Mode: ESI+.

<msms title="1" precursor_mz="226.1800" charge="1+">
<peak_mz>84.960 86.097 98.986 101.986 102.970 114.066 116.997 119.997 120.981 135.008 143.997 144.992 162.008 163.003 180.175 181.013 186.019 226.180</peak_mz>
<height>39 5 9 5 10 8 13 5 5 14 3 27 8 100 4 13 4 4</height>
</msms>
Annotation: Ion formula probably C13H24NO2+. Another ion of the same compound would help confirm this. Some main peaks are unassigned, so the spectrum may be mixed. Eluted at 4.4 min.

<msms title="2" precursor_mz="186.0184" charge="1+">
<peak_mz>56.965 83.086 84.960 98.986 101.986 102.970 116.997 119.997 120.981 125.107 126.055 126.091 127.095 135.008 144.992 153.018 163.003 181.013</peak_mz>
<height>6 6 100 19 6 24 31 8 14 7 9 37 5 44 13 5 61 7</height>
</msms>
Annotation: No formula scored well. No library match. Eluted at 4.3 min.

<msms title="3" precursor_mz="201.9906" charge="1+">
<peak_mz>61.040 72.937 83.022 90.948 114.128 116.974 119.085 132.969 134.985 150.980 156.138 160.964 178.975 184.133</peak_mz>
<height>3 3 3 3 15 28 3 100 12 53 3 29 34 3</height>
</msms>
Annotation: Likely inorganic or metal-containing ion. Eluted at 4.4 min.

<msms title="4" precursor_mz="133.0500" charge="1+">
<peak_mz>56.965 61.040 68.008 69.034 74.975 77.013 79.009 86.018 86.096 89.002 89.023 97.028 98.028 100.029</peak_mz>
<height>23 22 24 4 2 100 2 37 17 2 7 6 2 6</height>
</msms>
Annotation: By mass alone: 89.023 C3H5O3+. No formula scored well. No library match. Eluted at 4.4 min.

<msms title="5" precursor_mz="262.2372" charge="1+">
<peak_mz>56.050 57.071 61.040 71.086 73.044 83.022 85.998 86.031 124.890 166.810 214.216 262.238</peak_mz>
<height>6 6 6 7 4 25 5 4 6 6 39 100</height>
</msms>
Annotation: C14H32NO3+; most likely C14H31NO3 as [M+H]+. No structure assigned. Eluted at 4.4 min.
Peak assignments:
  56.050: C3H6N+
  57.071: C4H9+
  71.086: C5H11+ loss of C9H21NO3
  214.216: C13H28NO+ loss of CH4O2
  262.238: precursor
Candidates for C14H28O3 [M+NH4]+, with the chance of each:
  0.18 hydroxytetradecanoate, CCCCCCCCCCCC(O)CC(=O)O
  0.04 3-hydroxypropyl undecanoate, CCCCCCCCCCC(=O)OCCCO
  0.03 2-hydroxymyristate, CCCCCCCCCCCCC(O)C(=O)O
  0.75 none of these

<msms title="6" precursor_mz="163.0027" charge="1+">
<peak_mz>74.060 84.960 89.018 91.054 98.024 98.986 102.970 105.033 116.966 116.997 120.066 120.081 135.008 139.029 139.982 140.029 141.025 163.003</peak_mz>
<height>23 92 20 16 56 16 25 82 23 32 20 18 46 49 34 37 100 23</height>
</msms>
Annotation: Neutral losses: CO to 135.008, CH2O2 to 116.997, CH2O2 + H2O to 98.986. By mass alone: 98.024 C4H4NO2+. No formula scored well. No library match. Eluted at 4.4 min.

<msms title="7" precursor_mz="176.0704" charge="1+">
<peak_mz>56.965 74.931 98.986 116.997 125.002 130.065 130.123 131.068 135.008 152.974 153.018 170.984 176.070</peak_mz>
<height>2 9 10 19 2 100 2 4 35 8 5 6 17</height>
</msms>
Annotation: Tentatively Indole-3-acetic acid, O=C(O)Cc1c[nH]c2ccccc12 (C10H9NO2, [M+H]+). Eluted at 4.4 min.
Peak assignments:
  130.065: C9H8N+ loss of CH2O2
  176.070: precursor
Candidates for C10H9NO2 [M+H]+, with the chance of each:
  0.57 Indole-3-acetic acid, O=C(O)Cc1c[nH]c2ccccc12
  0.43 none of these

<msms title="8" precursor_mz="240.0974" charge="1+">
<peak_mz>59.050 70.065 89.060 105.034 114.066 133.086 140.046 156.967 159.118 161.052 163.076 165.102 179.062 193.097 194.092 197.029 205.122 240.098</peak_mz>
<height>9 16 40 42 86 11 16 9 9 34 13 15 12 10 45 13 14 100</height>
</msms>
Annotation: Ion formula probably C10H14N3O4+. Eluted at 4.3 min.
Peak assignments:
  59.050: C3H7O+ loss of C7H7N3O3
  70.065: C4H8N+ loss of C6H6N2O4
  89.060: C4H9O2+ loss of C6H5N3O2
  105.034: C7H5O+ loss of C3H9N3O3
  114.066: C4H8N3O+ loss of C6H6O3
  140.046: C5H6N3O2+ loss of C5H8O2
  165.102: C9H13N2O+ loss of CHNO3
  194.092: C9H12N3O2+ loss of CH2O2
  240.098: precursor

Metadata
Acquired on: Q Exactive
Preparation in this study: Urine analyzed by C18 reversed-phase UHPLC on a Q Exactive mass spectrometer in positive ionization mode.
Sample: method: C18 RP-UHPLC positive mode, Q Exactive; run type: standard; material: standard mix
Study: SEED Grants - - Urine
MassIVE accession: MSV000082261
